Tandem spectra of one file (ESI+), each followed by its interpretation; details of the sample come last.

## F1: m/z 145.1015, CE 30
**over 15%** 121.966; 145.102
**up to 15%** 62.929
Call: Composition C11H13+; not identified further. This scan alone may not settle the call. Much of the strong signal is not assigned to this ion. The spectrum may be mixed. Elutes at 5.0 min.

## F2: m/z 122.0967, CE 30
**over 15%** 122.097 [C8H12N+ precursor]
**up to 15%** 79.054 [C6H7+ (C2H5N lost)]; 81.070 [C6H9+ (C2H3N lost)]
Call: Composition C8H12N+; not identified further. This scan alone may not settle the call. Confidence 0.98. Elutes at 5.0 min.

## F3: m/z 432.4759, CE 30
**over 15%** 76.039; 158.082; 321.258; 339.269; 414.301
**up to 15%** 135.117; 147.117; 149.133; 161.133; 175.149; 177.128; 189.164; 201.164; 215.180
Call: By mass alone: 161.133 C12H17+, 158.082 C7H12NO3+, 149.133 C11H17+, 147.117 C11H15+, 135.117 C10H15+, 76.039 C2H6NO2+. No formula scored well. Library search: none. Elutes at 4.9 min.

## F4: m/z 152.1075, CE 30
**over 15%** 152.107 [C9H14NO+ precursor]
**up to 15%** 66.010 [C4H2O+•]; 121.089 [C8H11N+•]; 124.075 [C7H10NO+ (C2H4 lost)]; 134.096 [C9H12N+ (H2O lost)]
Call: Ion C9H14NO+, likely [M+H]+ of C9H13NO; structure open. Class: Pyridines and derivatives. Confidence 0.70. Elutes at 5.0 min.
Structure candidates for C9H13NO [M+H]+, most likely first: 2-(3-methyl-2-pyridinyl)propan-1-ol, Cc1cccnc1C(C)CO, p=0.12; Benzenemethanol, 4-(dimethylamino)-, CN(C)c1ccc(CO)cc1, p=0.06; other, p=0.82

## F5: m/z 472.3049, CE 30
**over 15%** 472.305 [C26H43NNaO5+ precursor]
**up to 15%** 98.021 [C2H5NNaO2+]; 118.071; 118.081; 397.273 [C24H38NaO3+ (C2H5NO2 lost)]; 454.294 [C26H41NNaO4+ (H2O lost)]
Call: Tentatively glycodeoxycholic acid, CC(CCC(=O)NCC(=O)O)C1CCC2C3CCC4CC(O)CCC4(C)C3CC(O)C12C (C26H43NO5, [M+Na]+). Confidence 0.53. Elutes at 5.0 min.
Structure candidates for C26H43NO5 [M+Na]+, most likely first: glycodeoxycholic acid, CC(CCC(=O)NCC(=O)O)C1CCC2C3CCC4CC(O)CCC4(C)C3CC(O)C12C, p=0.53; CC(CCC(=O)NCC(=O)O)C1CCC2C3C(O)CC4CCCCC4(C)C3CC(O)C12C (in silico), p=0.06; Glycohyodeoxycholic acid, CC(CCC(=O)NCC(=O)O)C1CCC2C3CC(O)C4CC(O)CCC4(C)C3CCC12C, p=0.04; other, p=0.37

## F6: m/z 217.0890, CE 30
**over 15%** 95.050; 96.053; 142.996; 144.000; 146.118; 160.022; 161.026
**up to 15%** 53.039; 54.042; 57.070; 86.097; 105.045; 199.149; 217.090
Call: Likely magnesium adduct ion: MgC4H16N3O4Na+. Confidence 0.55. Elutes at 5.0 min.

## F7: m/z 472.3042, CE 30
**over 15%** 472.305 [C26H43NNaO5+ precursor]
**up to 15%** 98.022 [C2H5NNaO2+]; 118.071; 197.195; 397.273 [C24H38NaO3+ (C2H5NO2 lost)]; 454.294 [C26H41NNaO4+ (H2O lost)]
Call: Tentatively glycodeoxycholic acid, CC(CCC(=O)NCC(=O)O)C1CCC2C3CCC4CC(O)CCC4(C)C3CC(O)C12C (C26H43NO5, [M+Na]+). Confidence 0.55. Elutes at 4.9 min.
Structure candidates for C26H43NO5 [M+Na]+, most likely first: glycodeoxycholic acid, CC(CCC(=O)NCC(=O)O)C1CCC2C3CCC4CC(O)CCC4(C)C3CC(O)C12C, p=0.55; Glycoursodeoxycholic acid, CC(CCC(=O)NCC(=O)O)C1CCC2C3C(O)CC4CC(O)CCC4(C)C3CCC12C, p=0.07; Glycohyodeoxycholic acid, CC(CCC(=O)NCC(=O)O)C1CCC2C3CC(O)C4CC(O)CCC4(C)C3CCC12C, p=0.04; other, p=0.34

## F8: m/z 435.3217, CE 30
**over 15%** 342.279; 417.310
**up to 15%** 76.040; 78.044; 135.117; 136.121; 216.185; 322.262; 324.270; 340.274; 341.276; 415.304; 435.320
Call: Losses from the precursor: H2O to 417.310. By mass alone: 76.040 C2H6NO2+. No formula scored well. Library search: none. Elutes at 5.0 min.

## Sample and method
Organism or sample type: Homo sapiens
Mass spectrometer: Thermo Q Exactive Plus Orbitrap
Method: HILIC, positive mode
Material: jejunum lumen supernatant
Time: time point 9
Sample: factor: Time point 9
Data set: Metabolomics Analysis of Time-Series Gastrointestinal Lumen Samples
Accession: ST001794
